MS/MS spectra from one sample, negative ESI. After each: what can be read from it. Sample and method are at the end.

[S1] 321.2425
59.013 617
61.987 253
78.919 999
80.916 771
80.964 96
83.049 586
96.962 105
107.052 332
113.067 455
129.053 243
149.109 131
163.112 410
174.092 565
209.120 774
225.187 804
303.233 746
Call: Ion formula probably C20H33O3-. Retention time: 0.9 min. Collision energy 30.

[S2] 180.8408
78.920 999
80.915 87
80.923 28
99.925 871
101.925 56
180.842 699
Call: Likely inorganic or metal-containing ion. This scan alone may not settle the call. Retention time: 1.0 min. Collision energy 30.

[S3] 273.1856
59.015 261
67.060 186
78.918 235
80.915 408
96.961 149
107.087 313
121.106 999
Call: Ion formula probably C18H25O2-. Another ion of the same compound would help confirm this. Some main peaks are unassigned, so the spectrum may be mixed. Retention time: 0.9 min. Collision energy 30.

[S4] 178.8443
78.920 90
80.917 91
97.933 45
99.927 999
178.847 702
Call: Likely inorganic or metal-containing ion. Retention time: 1.0 min. Collision energy 30.

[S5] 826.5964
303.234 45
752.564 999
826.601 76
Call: Ion formula C46H85NO9P-; adduct and structure open. Retention time: 0.9 min. Collision energy 30.

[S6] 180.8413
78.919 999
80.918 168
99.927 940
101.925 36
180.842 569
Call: Likely inorganic or metal-containing ion. This scan alone may not settle the call. Retention time: 1.0 min. Collision energy 30.

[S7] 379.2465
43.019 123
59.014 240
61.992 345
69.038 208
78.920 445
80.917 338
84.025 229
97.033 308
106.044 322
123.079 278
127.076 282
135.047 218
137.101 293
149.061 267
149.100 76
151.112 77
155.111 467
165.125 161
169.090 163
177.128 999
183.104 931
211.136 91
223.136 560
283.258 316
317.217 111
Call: Low-mass fragments fit 59.014 C2H3O2-, 43.019 C2H3O-. Retention time: 0.9 min. Collision energy 30.

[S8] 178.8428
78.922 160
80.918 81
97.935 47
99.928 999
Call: Likely inorganic or metal-containing ion. Retention time: 0.9 min. Collision energy 30.

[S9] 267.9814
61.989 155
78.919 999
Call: Likely inorganic or metal-containing ion. Retention time: 0.9 min. Collision energy 30.

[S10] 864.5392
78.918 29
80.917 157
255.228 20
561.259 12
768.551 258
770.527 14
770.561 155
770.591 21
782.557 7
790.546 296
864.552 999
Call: Ion formula probably C45H78F3NO9P-. Another ion of the same compound would help confirm this. Retention time: 1.0 min. Collision energy 30.

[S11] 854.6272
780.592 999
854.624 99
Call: C48H89NO9P-; most likely C46H86NO7P as [M+CH3COO]-. No structure assigned. Likely class: Glycerophospholipids. Retention time: 0.9 min. Collision energy 30.
Fragment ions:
- m/z 854.624 precursor
- m/z 780.592 C45H83NO7P- loss of C3H6O2

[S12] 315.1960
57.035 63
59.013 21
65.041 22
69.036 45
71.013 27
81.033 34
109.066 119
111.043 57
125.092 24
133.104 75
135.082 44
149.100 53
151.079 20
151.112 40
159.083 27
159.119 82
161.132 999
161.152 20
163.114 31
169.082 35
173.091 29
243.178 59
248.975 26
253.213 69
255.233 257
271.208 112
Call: Ion formula probably C20H27O3-. This scan alone may not settle the call. Retention time: 0.9 min. Collision energy 30.

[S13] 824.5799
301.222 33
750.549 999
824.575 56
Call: Ion formula C46H83NO9P-; adduct and structure open. Retention time: 0.9 min. Collision energy 30.

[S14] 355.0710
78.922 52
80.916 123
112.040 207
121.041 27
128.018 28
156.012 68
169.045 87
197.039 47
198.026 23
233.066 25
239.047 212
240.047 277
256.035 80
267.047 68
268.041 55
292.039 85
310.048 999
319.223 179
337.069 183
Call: Low-mass fragments fit 112.040 C5H6NO2-. Tentative formulas, best first: C13H15N4O6S- (score 0.15, explains 74%). Retention time: 0.9 min. Collision energy 30.

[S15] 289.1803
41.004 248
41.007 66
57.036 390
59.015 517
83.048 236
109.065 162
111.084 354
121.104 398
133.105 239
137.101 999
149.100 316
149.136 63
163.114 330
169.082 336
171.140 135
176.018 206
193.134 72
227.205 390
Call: C18H25O3-; most likely C18H26O3 as [M-H]-. No structure assigned. Some main peaks are unassigned, so the spectrum may be mixed. Retention time: 0.9 min. Collision energy 30.

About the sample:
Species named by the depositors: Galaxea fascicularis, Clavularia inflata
Acquired on: ABI Sciex 6600 TripleTOF
Run details: time: 72 h; material: whole coral holobiont; method: HILIC, negative mode; treatment: heat stress (33 °C); chromatography: HILIC; ACQUITY UPLC BEH Amide (100 x 2.1mm,1.7um)
Project: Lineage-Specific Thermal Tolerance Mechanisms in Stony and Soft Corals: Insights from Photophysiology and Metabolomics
